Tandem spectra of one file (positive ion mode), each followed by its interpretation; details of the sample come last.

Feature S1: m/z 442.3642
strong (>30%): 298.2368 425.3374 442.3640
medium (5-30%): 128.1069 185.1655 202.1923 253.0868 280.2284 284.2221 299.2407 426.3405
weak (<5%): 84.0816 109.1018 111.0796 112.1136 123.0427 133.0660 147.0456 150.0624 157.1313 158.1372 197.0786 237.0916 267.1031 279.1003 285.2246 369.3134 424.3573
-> Ion C24H48N3O4+, likely [M+H]+ of C24H47N3O4; structure open. Likely class: Fatty Acyls. Retention time: 4.4 min.
Annotated peaks: 442.3640 = precursor; 425.3374 = C24H45N2O4+ (NH3 lost); 298.2368 = C17H32NO3+; 284.2221 = C16H30NO3+; 185.1655 = C10H21N2O+; 128.1069 = C7H14NO+; 109.1018 = C8H13+

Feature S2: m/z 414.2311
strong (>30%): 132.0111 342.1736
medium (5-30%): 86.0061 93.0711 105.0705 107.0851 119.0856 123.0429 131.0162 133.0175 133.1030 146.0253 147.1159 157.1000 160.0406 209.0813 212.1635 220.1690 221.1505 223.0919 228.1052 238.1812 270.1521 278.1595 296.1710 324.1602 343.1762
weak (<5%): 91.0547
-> Ion C21H36NO5S+, likely [M+H]+ of C21H35NO5S; structure open. Retention time: 4.5 min.
Annotated peaks: 342.1736 = C17H28NO4S+ (C4H8O lost); 270.1521 = C14H24NO2S+; 228.1052 = C11H18NO2S+; 220.1690 = C14H22NO+; 212.1635 = C12H22NO2+; 147.1159 = C11H15+; 132.0111 = C4H6NO2S+; 131.0162 = C5H7O2S+; 119.0856 = C9H11+; 107.0851 = C8H11+; 105.0705 = C8H9+; 91.0547 = C7H7+; 86.0061 = C3H4NS+

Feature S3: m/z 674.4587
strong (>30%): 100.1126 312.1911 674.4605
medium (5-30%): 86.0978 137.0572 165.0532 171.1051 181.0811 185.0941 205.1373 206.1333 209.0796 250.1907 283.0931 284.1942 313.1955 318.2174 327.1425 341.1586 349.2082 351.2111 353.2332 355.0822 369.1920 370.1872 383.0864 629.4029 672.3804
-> Neutral losses: C2H7N to 629.4029. Small ions: 100.1126 C6H14N+. No formula scored well. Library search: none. Retention time: 4.5 min.

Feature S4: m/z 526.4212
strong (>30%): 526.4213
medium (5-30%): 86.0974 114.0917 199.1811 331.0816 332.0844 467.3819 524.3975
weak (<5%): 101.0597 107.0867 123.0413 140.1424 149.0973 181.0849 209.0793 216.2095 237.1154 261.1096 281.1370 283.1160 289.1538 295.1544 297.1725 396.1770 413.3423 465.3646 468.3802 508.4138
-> Small ions: 114.0917 C6H12NO+, 101.0597 C5H9O2+. No formula scored well. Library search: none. Retention time: 4.6 min.

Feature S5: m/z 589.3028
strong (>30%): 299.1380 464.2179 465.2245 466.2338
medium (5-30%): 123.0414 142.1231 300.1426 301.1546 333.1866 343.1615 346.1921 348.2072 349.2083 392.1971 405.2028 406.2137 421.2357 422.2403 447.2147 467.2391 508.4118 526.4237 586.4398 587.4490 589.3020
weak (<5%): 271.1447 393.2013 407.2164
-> Ion C33H41N4O6+, likely [M+H]+ of C33H40N4O6; structure open. Likely class: Tetrapyrroles and derivatives. Retention time: 4.6 min.
Candidates for C33H40N4O6 [M+H]+, with the chance of each: CC=C1C(=CC2=NC(=Cc3[nH]c(CC4NC(=O)C(CC)=C4C)c(C)c3CCC(=O)O)C(CCC(=O)O)=C2C)NC(=O)C1C (in silico): 0.13; not listed: 0.87
Annotated peaks: 589.3020 = precursor; 466.2338 = C26H32N3O5+; 465.2245 = C26H31N3O5+•; 464.2179 = C26H30N3O5+; 405.2028 = C21H29N2O6+; 392.1971 = C23H26N3O3+; 348.2072 = C22H26N3O+; 346.1921 = C22H24N3O+; 343.1615 = C14H23N4O6+; 301.1546 = C17H21N2O3+; 299.1380 = C17H19N2O3+; 142.1231 = C8H16NO+

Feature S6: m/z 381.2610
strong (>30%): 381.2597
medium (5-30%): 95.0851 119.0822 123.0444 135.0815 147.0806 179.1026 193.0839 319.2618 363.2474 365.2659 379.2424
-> Best ion formula, uncertain: C23H35F2O2+. A better scan would help confirm this. Retention time: 5.0 min.

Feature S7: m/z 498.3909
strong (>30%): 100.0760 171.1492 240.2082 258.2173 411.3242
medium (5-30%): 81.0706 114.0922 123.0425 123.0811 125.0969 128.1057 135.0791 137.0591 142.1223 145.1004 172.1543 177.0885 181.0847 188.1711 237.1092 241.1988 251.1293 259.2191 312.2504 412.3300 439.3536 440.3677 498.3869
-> Best ion formula, uncertain: C27H52N3O5+. Retention time: 5.1 min.
Annotated peaks: 498.3869 = precursor; 439.3536 = C25H47N2O4+ (C2H5NO lost); 411.3242 = C26H41N3O+•; 258.2173 = C13H28N3O2+; 171.1492 = C9H19N2O+; 145.1004 = C11H13+; 142.1223 = C8H16NO+; 125.0969 = C8H13O+; 123.0811 = C8H11O+; 114.0922 = C6H12NO+; 100.0760 = C5H10NO+; 81.0706 = C6H9+

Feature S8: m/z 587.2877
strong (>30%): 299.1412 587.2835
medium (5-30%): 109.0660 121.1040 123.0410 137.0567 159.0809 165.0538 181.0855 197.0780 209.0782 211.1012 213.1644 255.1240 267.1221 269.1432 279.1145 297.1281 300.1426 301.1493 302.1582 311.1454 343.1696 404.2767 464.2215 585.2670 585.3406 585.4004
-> Best ion formula, uncertain: C33H39N4O6+. A better scan would help confirm this. Retention time: 5.1 min.
Candidates for C33H38N4O6 [M+H]+, with the chance of each: CC=C1C(=Cc2[nH]c(C=c3[nH]c(=CC4=NC(=O)C(CC)=C4C)c(C)c3CCC(=O)O)c(CCC(=O)O)c2C)N=C(O)C1C: 0.07; C=Cc1c(CC2=NC(=O)C(CCC(=O)O)=C2C)[nH]c(Cc2[nH]c(CC3=NC(=O)C(CCC(=O)O)=C3C)c(C)c2CC)c1C: 0.05; C=CC1=C(C)C(=Cc2[nH]c(Cc3[nH]c(C=C4NC(=O)C(C=C)=C4C)c(C)c3CCC(O)O)c(CCC(=O)O)c2C)NC1=O: 0.03; not listed: 0.85
Annotated peaks: 587.2835 = precursor; 464.2215 = C31H30NO3+; 343.1696 = C24H23O2+; 301.1493 = C12H21N4O5+; 299.1412 = C20H17N3+•; 297.1281 = C22H17O+; 267.1221 = C14H19O5+; 255.1240 = C14H15N4O+; 213.1644 = C16H21+; 165.0538 = C9H9O3+; 159.0809 = C11H11O+

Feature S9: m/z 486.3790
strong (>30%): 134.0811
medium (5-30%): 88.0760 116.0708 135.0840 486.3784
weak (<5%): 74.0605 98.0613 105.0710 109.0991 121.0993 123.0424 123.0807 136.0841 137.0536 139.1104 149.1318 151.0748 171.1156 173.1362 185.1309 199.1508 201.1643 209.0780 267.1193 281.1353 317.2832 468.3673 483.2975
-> Ranked ion formulas (unconfirmed): C27H52NO6+ (score 0.92, explains 55%). Top candidate: [M+H]+ of C27H51NO6. Assuming C27H52NO6+: main product ions: 134.0811 C5H12NO3+, 116.0708 C5H10NO2+, 88.0760 C4H10NO+. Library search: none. Retention time: 5.7 min.

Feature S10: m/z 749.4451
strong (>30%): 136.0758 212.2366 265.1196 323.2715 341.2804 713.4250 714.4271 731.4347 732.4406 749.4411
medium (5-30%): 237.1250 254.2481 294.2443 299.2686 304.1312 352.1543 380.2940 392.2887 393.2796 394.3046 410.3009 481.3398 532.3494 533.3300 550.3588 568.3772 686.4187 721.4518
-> Neutral losses: H2O to 731.4347, CO to 721.4518, 2 H2O to 713.4250. Small ions: 136.0758 C8H10NO+. Commonly read as 136.0758 (tyrosine immonium), though other structures fit. No formula scored well. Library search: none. Retention time: 5.8 min.

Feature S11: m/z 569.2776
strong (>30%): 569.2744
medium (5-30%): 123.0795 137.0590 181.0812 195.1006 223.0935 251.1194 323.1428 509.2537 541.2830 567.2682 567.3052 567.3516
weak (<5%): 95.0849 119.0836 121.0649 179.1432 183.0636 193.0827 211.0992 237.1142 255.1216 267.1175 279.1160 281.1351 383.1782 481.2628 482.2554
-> Neutral losses: CO to 541.2830. Small ions: 121.0649 C8H9O+, 95.0849 C7H11+. No formula scored well. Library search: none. Retention time: 5.9 min.

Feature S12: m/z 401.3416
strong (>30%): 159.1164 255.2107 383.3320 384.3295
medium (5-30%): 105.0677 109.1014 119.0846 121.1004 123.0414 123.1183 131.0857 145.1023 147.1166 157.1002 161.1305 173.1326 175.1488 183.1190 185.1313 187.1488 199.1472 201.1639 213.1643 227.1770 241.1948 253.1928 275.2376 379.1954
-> Ion C27H45O2+, likely [M+H]+ of C27H44O2; structure open. Likely class: Steroids and steroid derivatives. Retention time: 6.1 min.
Annotated peaks: 383.3320 = C27H43O+ (H2O lost); 275.2376 = C19H31O+; 255.2107 = C19H27+; 241.1948 = C18H25+; 213.1643 = C16H21+; 201.1639 = C15H21+; 199.1472 = C15H19+; 187.1488 = C14H19+; 175.1488 = C13H19+; 173.1326 = C13H17+; 159.1164 = C12H15+; 157.1002 = C12H13+; 147.1166 = C11H15+; 131.0857 = C10H11+; 121.1004 = C9H13+; 119.0846 = C9H11+; 109.1014 = C8H13+

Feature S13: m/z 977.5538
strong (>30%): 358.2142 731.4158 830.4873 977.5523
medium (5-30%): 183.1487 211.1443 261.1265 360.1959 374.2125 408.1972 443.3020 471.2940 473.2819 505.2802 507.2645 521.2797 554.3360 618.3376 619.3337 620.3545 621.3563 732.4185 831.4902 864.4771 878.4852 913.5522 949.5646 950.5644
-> [M+H]+ of C51H76N8O9S; a weak lead is Cyclolinopeptide E, CCC(C)C1NC(=O)C(Cc2ccccc2)NC(=O)C(C(C)CC)NC(=O)C2CCCN2C(=O)C(Cc2ccccc2)NC(=O)C(C(C)C)NC(=O)C(C(C)CC)NC(=O)C(CC[S+](C)[O-])NC1=O or something close to it. Likely class: Carboxylic acids and derivatives. Retention time: 6.1 min.
Candidates for C51H76N8O9S [M+H]+, with the chance of each: CCC(C)C1N=C(O)C(Cc2ccccc2)N=C(O)C(CC(C)C)N=C(O)C2CCCN2C(=O)C(Cc2ccccc2)N=C(O)C(C(C)C)N=C(O)C(CC(C)C)N=C(O)C(CC[S+](C)[O-])N=C1O: 0.30; Cyclolinopeptide E, CCC(C)C1NC(=O)C(Cc2ccccc2)NC(=O)C(C(C)CC)NC(=O)C2CCCN2C(=O)C(Cc2ccccc2)NC(=O)C(C(C)C)NC(=O)C(C(C)CC)NC(=O)C(CC[S+](C)[O-])NC1=O: 0.10; not listed: 0.60
Annotated peaks: 977.5523 = precursor; 913.5522 = C50H73N8O8+ (CH4OS lost); 878.4852 = C46H68N7O8S+ (C5H9NO lost); 864.4771 = C46H68N6O8S+•; 183.1487 = C10H19N2O+

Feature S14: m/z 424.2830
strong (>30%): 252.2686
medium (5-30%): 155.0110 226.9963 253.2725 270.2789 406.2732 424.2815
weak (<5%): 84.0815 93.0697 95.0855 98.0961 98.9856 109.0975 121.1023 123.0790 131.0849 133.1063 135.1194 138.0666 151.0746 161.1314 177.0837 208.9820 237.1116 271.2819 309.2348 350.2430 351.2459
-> Ion C20H43NO6P+, likely [M+H]+ of C20H42NO6P; structure open. Likely class: Glycerophospholipids. Retention time: 6.2 min.
Annotated peaks: 424.2815 = precursor; 406.2732 = C20H41NO5P+ (H2O lost); 270.2789 = C17H36NO+; 252.2686 = C17H34N+; 155.0110 = C3H8O5P+; 84.0815 = C5H10N+

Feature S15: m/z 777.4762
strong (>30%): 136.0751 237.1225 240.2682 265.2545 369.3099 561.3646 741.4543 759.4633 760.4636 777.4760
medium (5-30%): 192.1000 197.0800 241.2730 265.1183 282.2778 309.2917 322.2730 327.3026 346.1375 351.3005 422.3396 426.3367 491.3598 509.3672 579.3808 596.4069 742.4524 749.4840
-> Ion C39H65N6O10+, likely [M+H]+ of C39H64N6O10; structure open. Retention time: 6.4 min.
Annotated peaks: 777.4760 = precursor; 759.4633 = C39H63N6O9+ (H2O lost); 741.4543 = C39H61N6O8+ (2 H2O lost); 596.4069 = C35H54N3O5+; 579.3808 = C35H51N2O5+; 426.3367 = C28H44NO2+; 369.3099 = C21H41N2O3+; 351.3005 = C21H39N2O2+; 322.2730 = C20H36NO2+; 240.2682 = C16H34N+; 197.0800 = C10H13O4+; 136.0751 = C8H10NO+

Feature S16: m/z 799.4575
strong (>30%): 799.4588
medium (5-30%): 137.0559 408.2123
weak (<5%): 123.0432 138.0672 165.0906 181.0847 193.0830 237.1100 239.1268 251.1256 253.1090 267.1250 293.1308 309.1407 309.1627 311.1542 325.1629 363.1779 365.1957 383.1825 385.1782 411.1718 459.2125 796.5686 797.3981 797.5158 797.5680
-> Ion C39H64N6NaO10+, likely [M+Na]+ of C39H64N6O10; structure open. Another ion of the same compound would help confirm this. Retention time: 6.4 min.
Annotated peaks: 799.4588 = precursor; 408.2123 = C20H30N3O6+; 311.1542 = C22H19N2+; 309.1627 = C24H21+; 253.1090 = C14H13N4O+; 165.0906 = C10H13O2+; 138.0672 = C8H10O2+•

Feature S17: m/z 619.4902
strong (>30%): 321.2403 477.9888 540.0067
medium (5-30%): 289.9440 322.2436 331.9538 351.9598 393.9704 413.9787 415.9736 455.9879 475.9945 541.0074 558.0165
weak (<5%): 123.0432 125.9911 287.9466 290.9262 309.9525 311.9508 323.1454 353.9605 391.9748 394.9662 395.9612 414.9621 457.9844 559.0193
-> The ion is C36H68NaO6+. Some main peaks are unassigned, so the spectrum may be mixed. Retention time: 7.1 min.

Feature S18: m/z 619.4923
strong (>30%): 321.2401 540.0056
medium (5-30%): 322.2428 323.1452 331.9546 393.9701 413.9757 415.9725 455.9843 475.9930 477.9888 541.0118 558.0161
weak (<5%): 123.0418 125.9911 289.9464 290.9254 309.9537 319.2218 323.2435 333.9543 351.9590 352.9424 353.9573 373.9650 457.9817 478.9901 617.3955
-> The ion is C36H68NaO6+. Some main peaks are unassigned, so the spectrum may be mixed. Retention time: 7.2 min.

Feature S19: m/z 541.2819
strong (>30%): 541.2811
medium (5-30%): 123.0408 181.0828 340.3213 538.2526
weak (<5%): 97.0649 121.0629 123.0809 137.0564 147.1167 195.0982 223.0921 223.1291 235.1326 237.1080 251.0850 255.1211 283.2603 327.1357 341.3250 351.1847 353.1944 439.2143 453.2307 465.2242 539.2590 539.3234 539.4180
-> Small ions: 147.1167 C11H15+, 123.0809 C8H11O+, 97.0649 C6H9O+. No formula scored well. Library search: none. Retention time: 7.3 min.

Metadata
Species: Ceratotherium simum simum
Mass spectrometer: maXis
Preparation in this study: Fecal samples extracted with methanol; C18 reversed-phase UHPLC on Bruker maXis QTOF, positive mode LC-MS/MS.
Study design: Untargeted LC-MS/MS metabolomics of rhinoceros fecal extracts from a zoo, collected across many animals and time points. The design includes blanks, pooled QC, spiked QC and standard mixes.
Extract: methanol
Material: feces
Method: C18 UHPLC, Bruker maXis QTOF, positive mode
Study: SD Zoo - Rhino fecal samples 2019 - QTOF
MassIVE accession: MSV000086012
